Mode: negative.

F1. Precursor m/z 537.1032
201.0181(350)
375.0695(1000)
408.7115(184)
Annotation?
[M+Na-2H]- of C25H24O12, probably 3,4-di-O-caffeoylquinic acid, O=C(C=Cc1ccc(O)c(O)c1)OC1CC(O)(C(=O)O)CC(O)C1OC(=O)C=Cc1ccc(O)c(O)c1. Another ion of the same compound would help confirm this. Elutes at 369 s. Collision energy 30.

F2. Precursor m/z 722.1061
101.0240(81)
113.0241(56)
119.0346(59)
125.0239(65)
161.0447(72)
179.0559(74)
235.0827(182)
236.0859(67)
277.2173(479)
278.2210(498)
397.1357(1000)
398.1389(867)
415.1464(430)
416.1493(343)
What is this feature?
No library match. No formula scored well. By mass alone: 113.0241 C5H5O3-, 101.0240 C4H5O3-. The spectrum may be mixed. Elutes at 377 s. Collision energy 30.

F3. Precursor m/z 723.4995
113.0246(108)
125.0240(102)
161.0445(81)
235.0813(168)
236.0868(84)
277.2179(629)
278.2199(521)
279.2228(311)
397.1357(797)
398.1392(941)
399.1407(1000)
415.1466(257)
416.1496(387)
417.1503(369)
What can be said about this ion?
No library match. No formula scored well. By mass alone: 113.0246 C5H5O3-. The spectrum may be mixed. Elutes at 378 s. Collision energy 30.

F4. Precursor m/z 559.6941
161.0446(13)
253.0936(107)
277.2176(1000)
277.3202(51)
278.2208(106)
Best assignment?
Likely multiply charged ion. Another ion of the same compound would help confirm this. The spectrum may be mixed. Elutes at 399 s. Collision energy 30.

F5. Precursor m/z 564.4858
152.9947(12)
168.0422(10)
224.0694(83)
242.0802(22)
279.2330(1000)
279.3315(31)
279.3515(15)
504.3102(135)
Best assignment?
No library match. Candidate ion formulas, none certain: C31H66NO7- 0.34. The spectrum may be mixed. Elutes at 424 s. Collision energy 30.

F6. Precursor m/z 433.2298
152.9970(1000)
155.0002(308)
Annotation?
Ion formula probably C21H36O7P-. What was isolated is the M+2 isotope of that ion. Elutes at 426 s. Collision energy 30.

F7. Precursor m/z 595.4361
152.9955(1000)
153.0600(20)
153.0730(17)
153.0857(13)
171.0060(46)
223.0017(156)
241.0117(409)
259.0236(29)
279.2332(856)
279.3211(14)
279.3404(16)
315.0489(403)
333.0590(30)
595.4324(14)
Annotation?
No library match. Candidate ion formulas, none certain: C31H64O8P- 0.90. Top candidate: [M-H]- of C31H65O8P. If C31H64O8P-: fragments: 279.2332 C18H31O2-, 171.0060 C3H8O6P-, 152.9955 C3H6O5P-. The spectrum may be mixed. Elutes at 431 s. Collision energy 30.

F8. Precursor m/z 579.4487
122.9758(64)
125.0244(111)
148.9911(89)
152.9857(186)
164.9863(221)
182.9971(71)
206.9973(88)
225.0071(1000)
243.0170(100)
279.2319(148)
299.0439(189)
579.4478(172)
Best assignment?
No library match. Candidate ion formulas, none certain: C30H64N2O6P- 0.11. By mass alone: 125.0244 C6H5O3-. The spectrum may be mixed. Elutes at 434 s. Collision energy 30.

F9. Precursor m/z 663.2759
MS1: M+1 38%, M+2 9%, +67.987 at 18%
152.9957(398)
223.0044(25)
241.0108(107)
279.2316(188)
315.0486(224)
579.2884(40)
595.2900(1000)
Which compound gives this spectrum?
Likely the lipid LPI 18:2 (C27H49O12P, [M-H+HCOONa]-). Another ion of the same compound would help confirm this. Elutes at 434 s. Collision energy 30.

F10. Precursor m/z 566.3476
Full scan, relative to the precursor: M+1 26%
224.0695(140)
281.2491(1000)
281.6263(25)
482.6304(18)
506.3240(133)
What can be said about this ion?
Fragment formulas: 281.2491 C18H33O2-, 224.0695 C7H15NO5P-. Likely formula C26H52NO7P ([M+HCOO]-, ion C27H53NO9P-). Elutes at 450 s. Collision energy 30.

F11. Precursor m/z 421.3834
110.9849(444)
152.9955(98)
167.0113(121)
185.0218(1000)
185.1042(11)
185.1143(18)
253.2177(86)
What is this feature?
Likely multiply charged ion. Another ion of the same compound would help confirm this. The spectrum may be mixed. Elutes at 485 s. Collision energy 30.

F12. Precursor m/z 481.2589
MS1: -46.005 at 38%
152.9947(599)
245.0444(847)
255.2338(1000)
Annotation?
Ion formula probably C22H42O9P-. This scan alone may not settle the call. Elutes at 505 s. Collision energy 30.

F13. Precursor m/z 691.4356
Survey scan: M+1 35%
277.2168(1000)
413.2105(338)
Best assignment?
Fragments: 413.2105 C21H34O6P-, 277.2168 C18H29O2-. Composition C39H64O8P-; not identified further. Elutes at 520 s. Collision energy 30.

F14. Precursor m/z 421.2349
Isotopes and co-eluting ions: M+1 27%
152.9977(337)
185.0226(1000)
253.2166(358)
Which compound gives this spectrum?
Likely formula C20H39O7P ([M-H]-, ion C20H38O7P-). Likely class: Glycerophospholipids. This scan alone may not settle the call. Elutes at 523 s. Collision energy 30.
Candidates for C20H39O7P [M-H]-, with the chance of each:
  CCCCCCC=CCCCCCCCC(=O)OCC(O)COP(=O)(O)OC (in silico): 0.14
  none of these: 0.86

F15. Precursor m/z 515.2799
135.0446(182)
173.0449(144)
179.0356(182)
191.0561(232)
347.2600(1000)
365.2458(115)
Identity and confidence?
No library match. Candidate ion formulas, none certain: C26H44O8P- 0.56; C25H43N2O7S- 0.19. Top candidate: [M-H]- of C26H45O8P. If C26H44O8P-: main product ions: 347.2600 C22H35O3-, 179.0356 C9H7O4-, 135.0446 C8H7O2-. The spectrum may be mixed. Elutes at 535 s. Collision energy 30.

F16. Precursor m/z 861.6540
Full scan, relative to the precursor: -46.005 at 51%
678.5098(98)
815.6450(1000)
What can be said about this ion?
Ion formula probably C47H90NO12-. What was isolated is the M+1 isotope of that ion. Elutes at 628 s. Collision energy 30.

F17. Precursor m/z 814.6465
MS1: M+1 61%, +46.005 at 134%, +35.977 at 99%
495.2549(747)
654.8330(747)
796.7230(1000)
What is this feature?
Ion formula probably C46H88NO10-. This scan alone may not settle the call. Much of the strong signal is not assigned to this ion. Elutes at 635 s. Collision energy 30.

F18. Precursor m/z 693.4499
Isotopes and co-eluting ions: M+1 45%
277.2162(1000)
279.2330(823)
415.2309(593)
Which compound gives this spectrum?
Fragment formulas: 279.2330 C18H31O2-, 277.2162 C18H29O2-. Likely formula C39H67O8P ([M-H]-, ion C39H66O8P-). Elutes at 662 s. Collision energy 30.

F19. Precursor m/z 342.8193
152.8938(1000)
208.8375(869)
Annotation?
Likely inorganic or metal-containing ion. Elutes at 720 s. Collision energy 30.

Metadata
Organism: Ipomoea batatas
Instrument: Shimadzu LCMS-9030
Study design: Leaf metabolite profiles of four sweet potato cultivars grown in a randomized block trial in South Africa were compared by untargeted LC-MS. The aim was to find biochemical differences between cultivars.
This injection: method: reversed-phase C18, negative mode, Shimadzu LCMS-9030 qTOF; material: leaves; extract: 80% methanol; strain: Jane; number: 2
Project: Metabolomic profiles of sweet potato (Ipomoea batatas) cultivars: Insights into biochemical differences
